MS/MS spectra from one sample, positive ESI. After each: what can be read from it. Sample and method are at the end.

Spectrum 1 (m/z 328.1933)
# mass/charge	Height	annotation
70.0657	0.09	C4H8N+
84.0816	0.11	C5H10N+
86.0976	0.09	C5H12N+
103.0555	0.07	C8H7+
110.0720	0.08
120.0816	1.00
121.0839	0.08
125.0706	0.07
129.1024	0.13
130.0859	0.12	C6H12NO2+
136.0760	0.16
147.1141	0.13
173.1300	0.06
193.1342	0.11
221.1297	0.08
234.1465	0.22
263.1398	0.07
291.1365	0.11
Best ion formula, uncertain: C20H26NO3+. The call may need more than this one scan. RT = 143 s

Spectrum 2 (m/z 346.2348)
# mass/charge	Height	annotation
84.0815	0.15	C5H10N+
86.0969	1.00	C5H12N+
110.0711	0.29	C5H8N3+
116.0731	0.14
120.0809	0.22
129.1031	0.22
130.0870	0.29	C6H12NO2+
136.0761	0.47
141.1030	0.30	C7H13N2O+
147.1122	0.35
156.1033	0.22	C8H14NO2+
173.1295	0.16	C8H17N2O2+
175.1197	0.19
186.1225	0.22
199.1812	0.32	C11H23N2O+
201.1245	0.54	C9H17N2O3+
215.1413	0.45	C10H19N2O3+
233.1499	0.16	C10H21N2O4+
C16H32N3O5+; most likely C16H31N3O5 as [M+H]+. No structure assigned. This scan alone may not settle the call. RT = 145 s

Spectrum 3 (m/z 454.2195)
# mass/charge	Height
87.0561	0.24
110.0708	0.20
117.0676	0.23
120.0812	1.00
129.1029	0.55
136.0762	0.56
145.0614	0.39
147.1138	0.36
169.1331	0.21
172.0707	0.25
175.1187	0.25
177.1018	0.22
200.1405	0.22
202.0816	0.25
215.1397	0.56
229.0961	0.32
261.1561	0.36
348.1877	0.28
Fragments with one fitting formula: 87.0561 C3H7N2O+. Formula: undetermined. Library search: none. RT = 146 s

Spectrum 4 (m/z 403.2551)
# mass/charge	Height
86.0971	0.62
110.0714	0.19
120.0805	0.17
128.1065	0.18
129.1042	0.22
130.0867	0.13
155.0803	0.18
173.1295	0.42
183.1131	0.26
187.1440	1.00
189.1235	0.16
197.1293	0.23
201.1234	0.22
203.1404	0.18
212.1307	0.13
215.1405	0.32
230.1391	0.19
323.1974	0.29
Fragments with one fitting formula: 86.0971 C5H12N+. Possible markers: 86.0971 (leucine or isoleucine immonium). Formula: undetermined. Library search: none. RT = 148 s

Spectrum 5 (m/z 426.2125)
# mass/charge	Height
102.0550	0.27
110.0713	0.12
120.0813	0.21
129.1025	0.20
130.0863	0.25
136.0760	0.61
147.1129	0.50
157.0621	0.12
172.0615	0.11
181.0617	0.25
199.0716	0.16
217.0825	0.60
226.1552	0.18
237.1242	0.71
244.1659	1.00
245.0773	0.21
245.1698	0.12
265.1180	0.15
Fragments with one fitting formula: 102.0550 C4H8NO2+. Formula: undetermined. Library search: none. RT = 149 s

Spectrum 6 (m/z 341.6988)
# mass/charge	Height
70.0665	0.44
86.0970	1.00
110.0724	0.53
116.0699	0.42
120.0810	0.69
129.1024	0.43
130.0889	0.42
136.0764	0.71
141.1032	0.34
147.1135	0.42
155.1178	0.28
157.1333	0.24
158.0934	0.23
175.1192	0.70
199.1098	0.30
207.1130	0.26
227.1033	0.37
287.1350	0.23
Fragments with one fitting formula: 86.0970 C5H12N+, 70.0665 C4H8N+. Possible markers: 86.0970 (leucine or isoleucine immonium), 70.0665 (proline immonium). Formula: undetermined. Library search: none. RT = 150 s

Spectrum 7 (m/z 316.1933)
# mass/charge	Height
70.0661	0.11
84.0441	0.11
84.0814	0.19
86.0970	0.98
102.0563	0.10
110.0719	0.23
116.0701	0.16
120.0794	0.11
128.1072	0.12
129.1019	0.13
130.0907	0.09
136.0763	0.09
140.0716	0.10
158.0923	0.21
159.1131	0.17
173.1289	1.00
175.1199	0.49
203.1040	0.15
Fragments with one fitting formula: 116.0701 C5H10NO2+, 102.0563 C4H8NO2+, 86.0970 C5H12N+, 84.0814 C5H10N+, 70.0661 C4H8N+. Possible markers: 86.0970 (leucine or isoleucine immonium), 84.0814 (lysine or pipecolate immonium). Formula: undetermined. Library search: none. RT = 151 s

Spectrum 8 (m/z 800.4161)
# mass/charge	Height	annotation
101.0717	0.17	C4H9N2O+
169.0985	0.08	C8H13N2O2+
217.1193	0.18	C9H17N2O4+
226.1197	0.20	C10H16N3O3+
297.1571	0.39
318.1668	0.07
325.1887	0.19
368.2312	0.17
396.2253	0.48
397.2274	0.11
465.2477	0.09
483.2571	0.20
548.2837	0.14
566.2943	0.48
567.2960	0.16
584.3047	0.38
585.3078	0.12
800.4160	1.00	C34H58N9O13+ precursor
Best ion formula, uncertain: C34H58N9O13+. RT = 152 s

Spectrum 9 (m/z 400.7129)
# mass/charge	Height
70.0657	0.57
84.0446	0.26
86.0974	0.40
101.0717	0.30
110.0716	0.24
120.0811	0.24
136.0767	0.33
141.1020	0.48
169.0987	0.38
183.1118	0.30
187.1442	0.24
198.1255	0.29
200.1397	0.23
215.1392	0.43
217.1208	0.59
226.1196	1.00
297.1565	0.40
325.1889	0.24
Fragments with one fitting formula: 101.0717 C4H9N2O+, 86.0974 C5H12N+, 84.0446 C4H6NO+, 70.0657 C4H8N+. Possible markers: 86.0974 (leucine or isoleucine immonium), 84.0446 (glutamate or glutamine fragment), 70.0657 (proline immonium). Formula: undetermined. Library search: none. RT = 153 s

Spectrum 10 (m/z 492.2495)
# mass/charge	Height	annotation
84.0449	0.17	C4H6NO+
101.0716	0.19	C4H9N2O+
104.0527	0.29	C4H10NS+
119.0815	0.23	C4H11N2O2+
129.0645	0.16
132.1025	0.21	C6H14NO2+
136.0755	0.23
160.0793	0.62	C7H14NOS+
197.1291	0.69	C10H17N2O2+
201.1242	0.16	C9H17N2O3+
205.1012	0.26
215.0856	0.28
230.1149	0.39	C9H16N3O4+
242.1503	1.00	C11H20N3O3+
243.1356	0.82	C11H19N2O4+
260.1625	0.27	C11H22N3O4+
283.1298	0.30
343.1446	0.17	C14H23N4O4S+
C20H38N5O7S+; most likely C20H37N5O7S as [M+H]+. No structure assigned. RT = 156 s.
Structure candidates for C20H37N5O7S [M+H]+, most likely first: CSCCC(N)C(=O)NC(C(=O)NC(CCC(N)=O)C(=O)NC(CC(C)C)C(=O)O)C(C)O (in silico) (0.08); CCC(C)C(NC(=O)C(CCC(N)=O)NC(=O)C(NC(=O)C(N)CCSC)C(C)O)C(=O)O (in silico) (0.04); other (0.88)

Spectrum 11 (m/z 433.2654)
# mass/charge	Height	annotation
86.0972	0.75	C5H12N+
110.0727	0.37	C5H8N3+
120.0796	0.29
127.0867	0.17	C6H11N2O+
129.1032	0.17
136.0764	0.39
169.0972	0.17	C8H13N2O2+
185.1658	0.30	C10H21N2O+
186.1247	0.20	C8H16N3O2+
187.1088	0.24	C8H15N2O3+
187.1451	1.00	C9H19N2O2+
197.1289	0.34	C10H17N2O2+
201.1208	0.18
203.1036	0.27	C8H15N2O4+
207.1140	0.27	C11H15N2O2+
215.1388	0.46	C10H19N2O3+
219.1359	0.23	C9H19N2O4+
244.1685	0.30
C19H37N4O7+; most likely C19H36N4O7 as [M+H]+. No structure assigned. RT = 157 s

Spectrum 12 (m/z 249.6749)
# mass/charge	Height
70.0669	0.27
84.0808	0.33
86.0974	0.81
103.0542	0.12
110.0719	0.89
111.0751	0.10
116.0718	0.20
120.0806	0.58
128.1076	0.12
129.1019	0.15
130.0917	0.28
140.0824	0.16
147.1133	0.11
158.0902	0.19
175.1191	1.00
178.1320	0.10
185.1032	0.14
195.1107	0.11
Formula: undetermined. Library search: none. RT = 158 s

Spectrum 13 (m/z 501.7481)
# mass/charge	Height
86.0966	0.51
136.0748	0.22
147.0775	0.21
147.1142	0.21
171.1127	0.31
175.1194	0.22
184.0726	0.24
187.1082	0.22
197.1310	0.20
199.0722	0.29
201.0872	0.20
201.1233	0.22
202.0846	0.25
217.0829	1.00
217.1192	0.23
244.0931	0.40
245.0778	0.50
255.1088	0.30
Fragments with one fitting formula: 86.0966 C5H12N+. Formula: undetermined. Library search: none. RT = 158 s

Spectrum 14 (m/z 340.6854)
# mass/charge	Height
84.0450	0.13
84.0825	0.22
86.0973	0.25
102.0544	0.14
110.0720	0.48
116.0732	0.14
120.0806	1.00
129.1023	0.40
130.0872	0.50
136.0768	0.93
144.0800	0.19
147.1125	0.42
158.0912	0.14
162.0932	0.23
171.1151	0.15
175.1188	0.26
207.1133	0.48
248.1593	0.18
Fragments with one fitting formula: 102.0544 C4H8NO2+, 86.0973 C5H12N+, 84.0825 C5H10N+, 84.0450 C4H6NO+. Possible markers: 86.0973 (leucine or isoleucine immonium), 84.0825 (lysine or pipecolate immonium). Formula: undetermined. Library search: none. RT = 158 s

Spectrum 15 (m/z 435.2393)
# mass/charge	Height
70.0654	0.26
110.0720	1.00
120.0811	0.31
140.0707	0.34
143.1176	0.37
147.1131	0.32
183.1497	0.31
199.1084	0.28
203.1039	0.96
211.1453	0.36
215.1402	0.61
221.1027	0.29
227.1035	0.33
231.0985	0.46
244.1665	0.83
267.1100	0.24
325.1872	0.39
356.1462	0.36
Fragments with one fitting formula: 70.0654 C4H8N+. Possible markers: 70.0654 (proline immonium). Formula: undetermined. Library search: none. RT = 160 s

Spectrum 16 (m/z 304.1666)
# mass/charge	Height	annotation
72.0813	0.08	C4H10N+
84.0805	0.13	C5H10N+
86.0974	0.21	C5H12N+
110.0721	0.21	C5H8N3+
120.0812	0.21
129.1023	0.12
130.0651	0.17	C9H8N+
130.0848	0.07
132.0814	0.50	C9H10N+
136.0764	0.10
142.0654	0.09	C10H8N+
144.0809	0.36	C10H10N+
146.0598	0.12	C9H8NO+
147.1101	0.08
159.0924	1.00	C10H11N2+
160.0939	0.10
170.0608	0.22	C11H8NO+
188.0722	0.22	C11H10NO2+
[M+H]+ of C16H21N3O3; probably tryptophylvaline, CC(C)C(NC(=O)C(N)Cc1c[nH]c2ccccc12)C(=O)O or a near isomer. RT = 161 s.
Structure candidates for C16H21N3O3 [M+H]+, most likely first: tryptophylvaline, CC(C)C(NC(=O)C(N)Cc1c[nH]c2ccccc12)C(=O)O (0.72); other (0.28)

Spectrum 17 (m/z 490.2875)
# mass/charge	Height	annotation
86.0972	0.45	C5H12N+
102.0555	0.23	C4H8NO2+
120.0810	1.00
129.0670	0.29	C5H9N2O2+
129.1029	0.24
130.0863	0.23	C6H12NO2+
143.1187	0.32	C7H15N2O+
175.1183	0.28
185.0918	0.36
203.1020	0.34
207.1126	0.24
213.0880	0.20	C9H13N2O4+
215.1393	0.20
231.0985	0.38	C9H15N2O5+
242.1134	0.31	C10H16N3O4+
255.1450	0.20
258.1096	0.28	C10H16N3O5+
260.1251	0.24	C10H18N3O5+
C21H40N5O8+; most likely C21H39N5O8 as [M+H]+. No structure assigned. This scan alone may not settle the call. RT = 162 s

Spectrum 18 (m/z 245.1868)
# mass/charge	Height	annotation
70.0664	0.05	C4H8N+
72.0820	0.05	C4H10N+
84.0453	0.04	C4H6NO+
84.0813	0.40	C5H10N+
86.0974	1.00	C5H12N+
87.1011	0.07
103.0546	0.11	C8H7+
110.0719	0.22
116.0714	0.07	C5H10NO2+
120.0809	0.44
129.1029	0.14
130.0868	0.21	C6H12NO2+
132.1047	0.08
147.1130	0.11
156.1012	0.05
158.0941	0.05
175.1189	0.10
201.1250	0.05	C9H17N2O3+ (C3H8 lost)
C12H25N2O3+; most likely C12H24N2O3 as [M+H]+. No structure assigned. Likely class: Carboxylic acids and derivatives. This scan alone may not settle the call. RT = 162 s.
Structure candidates for C12H24N2O3 [M+H]+, most likely first: Leucylleucine, CC(C)CC(N)C(=O)NC(CC(C)C)C(=O)O (0.18); H-Leu-Ile-OH, CCC(C)C(NC(=O)C(N)CC(C)C)C(=O)O (0.06); H-Ile-Leu-OH, CCC(C)C(N)C(=O)NC(CC(C)C)C(=O)O (0.03); Isoleucylisoleucine, CCC(C)C(N)C(=O)NC(C(=O)O)C(C)CC (0.03); other (0.70)

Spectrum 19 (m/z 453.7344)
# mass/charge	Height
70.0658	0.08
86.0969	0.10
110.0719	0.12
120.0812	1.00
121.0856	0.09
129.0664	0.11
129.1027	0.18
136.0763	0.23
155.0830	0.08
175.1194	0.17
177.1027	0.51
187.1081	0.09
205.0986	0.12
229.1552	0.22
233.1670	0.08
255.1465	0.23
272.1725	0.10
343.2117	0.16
Fragments with one fitting formula: 86.0969 C5H12N+, 70.0658 C4H8N+. Formula: undetermined. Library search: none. RT = 163 s

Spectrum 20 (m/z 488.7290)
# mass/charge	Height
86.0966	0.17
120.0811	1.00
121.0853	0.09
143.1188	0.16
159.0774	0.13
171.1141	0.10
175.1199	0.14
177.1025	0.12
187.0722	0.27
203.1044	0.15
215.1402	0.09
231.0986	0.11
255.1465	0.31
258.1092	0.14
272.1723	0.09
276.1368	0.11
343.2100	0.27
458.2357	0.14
Fragments with one fitting formula: 86.0966 C5H12N+. Possible markers: 86.0966 (leucine or isoleucine immonium). Formula: undetermined. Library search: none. RT = 165 s

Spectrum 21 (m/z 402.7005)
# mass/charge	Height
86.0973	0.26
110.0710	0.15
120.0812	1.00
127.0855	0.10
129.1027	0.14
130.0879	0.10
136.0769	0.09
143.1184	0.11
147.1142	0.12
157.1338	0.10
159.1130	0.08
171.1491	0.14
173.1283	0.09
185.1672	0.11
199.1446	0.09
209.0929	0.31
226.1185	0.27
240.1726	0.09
Fragments with one fitting formula: 130.0879 C6H12NO2+, 86.0973 C5H12N+. Possible markers: 86.0973 (leucine or isoleucine immonium). Formula: undetermined. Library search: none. RT = 165 s

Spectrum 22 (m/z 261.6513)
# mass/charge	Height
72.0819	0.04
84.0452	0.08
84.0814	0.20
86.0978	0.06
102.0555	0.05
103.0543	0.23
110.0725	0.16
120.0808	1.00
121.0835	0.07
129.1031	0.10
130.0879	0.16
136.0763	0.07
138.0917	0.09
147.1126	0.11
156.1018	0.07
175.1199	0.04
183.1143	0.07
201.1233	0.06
Formula: undetermined. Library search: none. RT = 166 s

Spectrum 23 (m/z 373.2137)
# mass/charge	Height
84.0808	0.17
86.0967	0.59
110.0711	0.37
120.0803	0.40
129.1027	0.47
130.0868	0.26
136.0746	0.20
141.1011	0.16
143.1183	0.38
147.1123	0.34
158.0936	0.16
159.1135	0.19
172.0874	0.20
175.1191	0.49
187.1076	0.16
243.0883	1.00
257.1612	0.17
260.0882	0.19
Fragments with one fitting formula: 86.0967 C5H12N+, 84.0808 C5H10N+. Possible markers: 86.0967 (leucine or isoleucine immonium), 84.0808 (lysine or pipecolate immonium). Formula: undetermined. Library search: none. RT = 168 s

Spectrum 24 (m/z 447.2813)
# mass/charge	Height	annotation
86.0970	1.00	C5H12N+
110.0701	0.23
120.0814	0.42
129.1037	0.35
130.0852	0.20
136.0768	0.31
143.1163	0.24
147.1123	0.31
173.1302	0.34	C8H17N2O2+
187.1447	0.98	C9H19N2O2+
197.1289	0.35	C10H17N2O2+
199.1805	0.39	C11H23N2O+
200.1400	0.27	C9H18N3O2+
201.0887	0.43	C8H13N2O4+
201.1228	0.35
215.1404	0.84	C10H19N2O3+
243.1338	0.20	C11H19N2O4+
244.1683	0.19	C11H22N3O3+
C20H39N4O7+; most likely C20H38N4O7 as [M+H]+. No structure assigned. RT = 168 s

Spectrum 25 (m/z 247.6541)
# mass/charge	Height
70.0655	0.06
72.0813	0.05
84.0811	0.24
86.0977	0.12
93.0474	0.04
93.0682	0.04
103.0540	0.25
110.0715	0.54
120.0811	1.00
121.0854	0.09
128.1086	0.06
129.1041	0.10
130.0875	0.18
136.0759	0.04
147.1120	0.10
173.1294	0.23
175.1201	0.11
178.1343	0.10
Formula: undetermined. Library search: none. RT = 168 s

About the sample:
Sample origin: Mus musculus
Acquired on: impact
Preparation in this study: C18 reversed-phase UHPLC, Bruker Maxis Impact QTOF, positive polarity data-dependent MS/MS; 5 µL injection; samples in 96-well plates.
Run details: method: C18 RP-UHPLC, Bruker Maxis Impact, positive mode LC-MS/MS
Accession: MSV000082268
